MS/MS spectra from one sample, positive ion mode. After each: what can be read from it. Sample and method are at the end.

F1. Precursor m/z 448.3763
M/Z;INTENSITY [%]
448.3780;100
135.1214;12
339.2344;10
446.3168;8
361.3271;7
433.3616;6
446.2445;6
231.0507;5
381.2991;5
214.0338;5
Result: The ion is C26H51NNaO3+. Another ion of the same compound would help confirm this. It comes off at 7.7 min.

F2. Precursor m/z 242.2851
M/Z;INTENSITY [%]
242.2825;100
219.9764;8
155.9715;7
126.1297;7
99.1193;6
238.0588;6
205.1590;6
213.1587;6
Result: Tentative composition C16H36N+. It comes off at 7.8 min.

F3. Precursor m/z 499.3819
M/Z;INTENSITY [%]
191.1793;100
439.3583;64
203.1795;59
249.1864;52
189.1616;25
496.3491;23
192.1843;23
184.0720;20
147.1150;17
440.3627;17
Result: The ion is C32H51O4+. This scan alone may not settle the call. It comes off at 7.7 min.
Annotated peaks: 439.3583 C30H47O2+ (C2H4O2 lost) | 203.1795 C15H23+ | 191.1793 C14H23+ | 184.0720 C9H12O4+•

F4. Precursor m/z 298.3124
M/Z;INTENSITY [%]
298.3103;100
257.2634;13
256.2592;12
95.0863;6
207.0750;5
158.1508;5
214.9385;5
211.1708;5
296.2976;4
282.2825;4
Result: The ion is C19H40NO+. This scan alone may not settle the call. It comes off at 7.8 min.

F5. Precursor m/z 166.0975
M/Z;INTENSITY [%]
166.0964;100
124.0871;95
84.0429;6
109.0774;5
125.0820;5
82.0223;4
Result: Likely formula C8H11N3O ([M+H]+, ion C8H12N3O+). This scan alone may not settle the call. It comes off at 7.9 min.
Annotated peaks: 166.0964 precursor | 124.0871 C6H10N3+ (C2H2O lost)

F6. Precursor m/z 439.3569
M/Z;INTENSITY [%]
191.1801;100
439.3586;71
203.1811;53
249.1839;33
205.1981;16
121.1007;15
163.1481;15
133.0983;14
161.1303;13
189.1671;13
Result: Tentative composition C30H47O2+. This scan alone may not settle the call. It comes off at 7.8 min.
Annotated peaks: 439.3586 precursor | 249.1839 C16H25O2+ | 191.1801 C14H23+ | 163.1481 C12H19+ | 121.1007 C9H13+

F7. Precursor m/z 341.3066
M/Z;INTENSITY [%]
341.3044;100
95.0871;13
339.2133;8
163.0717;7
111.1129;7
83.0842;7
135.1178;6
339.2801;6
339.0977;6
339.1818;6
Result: Tentative composition C21H41O3+. This scan alone may not settle the call. It comes off at 7.6 min.

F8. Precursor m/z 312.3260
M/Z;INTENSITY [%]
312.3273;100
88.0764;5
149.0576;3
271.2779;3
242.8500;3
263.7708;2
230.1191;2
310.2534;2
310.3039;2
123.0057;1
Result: Tentative composition C20H42NO+. It comes off at 7.9 min.

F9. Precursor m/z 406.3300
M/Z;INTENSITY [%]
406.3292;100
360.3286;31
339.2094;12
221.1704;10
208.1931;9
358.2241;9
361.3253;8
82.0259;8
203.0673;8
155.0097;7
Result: Tentative composition C25H44NO3+. This scan alone may not settle the call. It comes off at 7.6 min.

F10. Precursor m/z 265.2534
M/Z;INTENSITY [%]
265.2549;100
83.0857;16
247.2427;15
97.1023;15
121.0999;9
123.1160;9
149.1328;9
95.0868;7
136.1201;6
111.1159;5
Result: Mass differences fit H2O to 247.2427. Low-mass fragments fit 149.1328 C11H17+, 123.1160 C9H15+, 111.1159 C8H15+, 83.0857 C6H11+. It comes off at 7.6 min.

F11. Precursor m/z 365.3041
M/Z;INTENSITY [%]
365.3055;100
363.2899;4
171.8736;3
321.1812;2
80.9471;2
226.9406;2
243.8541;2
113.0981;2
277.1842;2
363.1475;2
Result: Tentative composition C23H41O3+. This scan alone may not settle the call. It comes off at 7.5 min.

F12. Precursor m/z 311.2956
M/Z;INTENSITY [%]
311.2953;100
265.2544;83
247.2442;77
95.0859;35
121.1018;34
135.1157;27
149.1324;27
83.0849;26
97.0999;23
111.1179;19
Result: The ion is C20H39O2+. It comes off at 7.5 min.

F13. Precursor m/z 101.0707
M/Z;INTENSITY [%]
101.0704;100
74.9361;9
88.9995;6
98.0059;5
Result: Likely formula C4H8N2O ([M+H]+, ion C4H9N2O+). It comes off at 8.1 min.

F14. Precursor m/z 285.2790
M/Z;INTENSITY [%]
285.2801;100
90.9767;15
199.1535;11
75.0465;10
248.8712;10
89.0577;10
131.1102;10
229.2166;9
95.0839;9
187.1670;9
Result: Tentative composition C18H37O2+. It comes off at 8.1 min.

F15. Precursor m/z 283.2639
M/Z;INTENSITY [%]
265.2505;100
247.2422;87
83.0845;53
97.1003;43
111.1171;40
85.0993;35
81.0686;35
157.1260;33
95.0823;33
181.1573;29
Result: Likely formula C18H34O2 ([M+H]+, ion C18H35O2+). It comes off at 7.5 min.

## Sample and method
Organism or sample type: Homo sapiens
Instrument: impact
Preparation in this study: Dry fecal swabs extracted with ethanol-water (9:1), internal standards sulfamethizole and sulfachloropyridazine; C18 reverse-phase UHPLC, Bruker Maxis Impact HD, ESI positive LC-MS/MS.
This injection: material: feces; method: C18 reverse phase, ESI positive, Maxis Impact HD; clinical group: healthy; time: day 18; extract: ethanol-water (9:1)
Study: Malawi Legume Study
MassIVE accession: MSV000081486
